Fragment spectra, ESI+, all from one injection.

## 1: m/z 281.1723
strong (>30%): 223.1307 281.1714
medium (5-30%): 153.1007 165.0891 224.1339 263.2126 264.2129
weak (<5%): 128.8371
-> C14H26NaO4+; most likely C14H26O4 as [M+Na]+. No structure assigned. Confidence 0.70. Eluted at 554 s.
Fragment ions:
281.1714 = C14H26NaO4+ (precursor)
223.1307 = C11H20NaO3+ (loss of C3H6O)
165.0891 = C8H14NaO2+
Ranked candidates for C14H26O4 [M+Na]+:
Valproate pivoxil, CCCC(CCC)C(=O)OCOC(=O)C(C)(C)C: 0.23
none of these: 0.77

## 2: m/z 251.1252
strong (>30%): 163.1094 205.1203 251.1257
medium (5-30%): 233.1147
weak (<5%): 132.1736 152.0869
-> C12H20NaO4+; most likely C12H20O4 as [M+Na]+. No structure assigned. Confidence 0.72. Eluted at 560 s.
Fragment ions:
251.1257 = C12H20NaO4+ (precursor)
233.1147 = C12H18NaO3+ (loss of H2O)
205.1203 = C11H18NaO2+ (loss of CH2O2)
163.1094 = C9H16NaO+ (loss of C3H4O3)

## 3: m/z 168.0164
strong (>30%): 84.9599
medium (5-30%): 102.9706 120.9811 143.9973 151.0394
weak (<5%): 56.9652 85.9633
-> Reads as inorganic or metal-containing ion. Confidence 0.80. Eluted at 574 s.

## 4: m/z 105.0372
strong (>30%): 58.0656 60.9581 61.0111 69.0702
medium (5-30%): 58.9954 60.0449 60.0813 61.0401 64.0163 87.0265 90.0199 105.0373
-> The ion is C4H9OS+. This scan alone may not settle the call. Much of the strong signal is not assigned to this ion. Eluted at 578 s.

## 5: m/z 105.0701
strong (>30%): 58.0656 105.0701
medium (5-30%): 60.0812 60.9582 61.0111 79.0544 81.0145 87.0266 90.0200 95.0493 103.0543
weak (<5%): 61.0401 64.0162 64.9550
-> Tentative composition C8H9+. Eluted at 581 s.

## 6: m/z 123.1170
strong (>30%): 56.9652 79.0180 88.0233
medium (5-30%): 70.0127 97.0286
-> Tentative composition C9H15+. Much of the strong signal is not assigned to this ion. Eluted at 595 s.

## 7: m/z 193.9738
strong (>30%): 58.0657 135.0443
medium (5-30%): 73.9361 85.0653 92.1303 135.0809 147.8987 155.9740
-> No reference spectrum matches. No formula scored well. Eluted at 619 s.

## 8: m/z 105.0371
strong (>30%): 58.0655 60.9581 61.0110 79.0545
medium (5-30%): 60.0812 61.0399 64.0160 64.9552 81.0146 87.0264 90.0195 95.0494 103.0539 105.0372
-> The ion is C4H9OS+. This scan alone may not settle the call. Eluted at 623 s.

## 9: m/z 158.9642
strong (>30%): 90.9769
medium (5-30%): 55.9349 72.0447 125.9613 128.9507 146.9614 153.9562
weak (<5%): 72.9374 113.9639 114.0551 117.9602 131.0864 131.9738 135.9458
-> Reads as inorganic or metal-containing ion. Confidence 0.80. Eluted at 629 s.

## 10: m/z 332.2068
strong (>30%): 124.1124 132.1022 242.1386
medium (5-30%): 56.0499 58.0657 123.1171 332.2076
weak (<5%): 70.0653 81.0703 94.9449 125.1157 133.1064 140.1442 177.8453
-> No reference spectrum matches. Ranked ion formulas (unconfirmed): C16H30NO6+ 0.89. Under C16H30NO6+: fragments: 242.1386 C12H20NO4+, 132.1022 C6H14NO2+, 124.1124 C8H14N+, 123.1171 C9H15+, 58.0657 C3H8N+, 56.0499 C3H6N+. Eluted at 629 s.

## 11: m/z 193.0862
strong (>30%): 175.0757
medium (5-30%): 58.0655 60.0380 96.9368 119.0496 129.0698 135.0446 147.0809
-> [M+H]+ of C11H12O3; best candidate, uncertain: 4-(4-Methylphenyl)-4-oxobutanoic acid, Cc1ccc(C(=O)CCC(=O)O)cc1. Confidence 0.58. Eluted at 629 s.
Fragment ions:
175.0757 = C11H11O2+ (loss of H2O)
147.0809 = C10H11O+ (loss of CH2O2)
135.0446 = C8H7O2+ (loss of C3H6O)
129.0698 = C10H9+ (loss of CH2O2 + H2O)
119.0496 = C8H7O+ (loss of C3H6O2)
Ranked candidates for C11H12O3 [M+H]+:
4-(4-Methylphenyl)-4-oxobutanoic acid, Cc1ccc(C(=O)CCC(=O)O)cc1: 0.58
3-(2-oxobutyl)benzoic acid, CCC(=O)Cc1cccc(C(=O)O)c1: 0.04
none of these: 0.38

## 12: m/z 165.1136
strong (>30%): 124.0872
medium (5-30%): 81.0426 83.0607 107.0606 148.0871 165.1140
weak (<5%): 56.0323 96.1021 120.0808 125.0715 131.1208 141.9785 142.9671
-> The ion is C8H13N4+. This scan alone may not settle the call. Confidence 0.98. Eluted at 635 s.
Fragment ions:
165.1140 = C8H13N4+ (precursor)
148.0871 = C8H10N3+ (loss of NH3)
124.0872 = C6H10N3+ (loss of C2H3N)
107.0606 = C6H7N2+ (loss of C2H6N2)
83.0607 = C4H7N2+ (loss of C4H6N2)

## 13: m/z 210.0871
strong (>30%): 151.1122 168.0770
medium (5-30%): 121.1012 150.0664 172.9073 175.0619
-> C9H12N3O3+; most likely C9H11N3O3 as [M+H]+. No structure assigned. Confidence 0.89. Eluted at 640 s.
Fragment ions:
168.0770 = C7H10N3O2+ (loss of C2H2O)
150.0664 = C7H8N3O+ (loss of C2H4O2)
Ranked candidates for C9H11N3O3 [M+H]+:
CNc1ccc(NC(C)=O)c([N+](=O)[O-])c1 (in silico): 0.11
CC(=O)Nc1[nH]c(=O)ncc1C1(O)CC1 (in silico): 0.04
none of these: 0.85

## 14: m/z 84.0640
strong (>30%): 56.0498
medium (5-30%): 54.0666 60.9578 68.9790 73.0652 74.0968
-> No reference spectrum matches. No formula scored well. Eluted at 640 s.

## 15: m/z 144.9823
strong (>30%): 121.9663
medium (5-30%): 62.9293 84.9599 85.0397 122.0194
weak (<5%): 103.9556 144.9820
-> Reads as inorganic or metal-containing ion. Confidence 0.80. Eluted at 642 s.

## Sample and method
Method: positive mode, data-dependent MS2, Q Exactive
Run type: pooled QC
Study: Metabolomics Workbench ST000288 - GNPS - Metabolomic profiling of AML Cell Lines
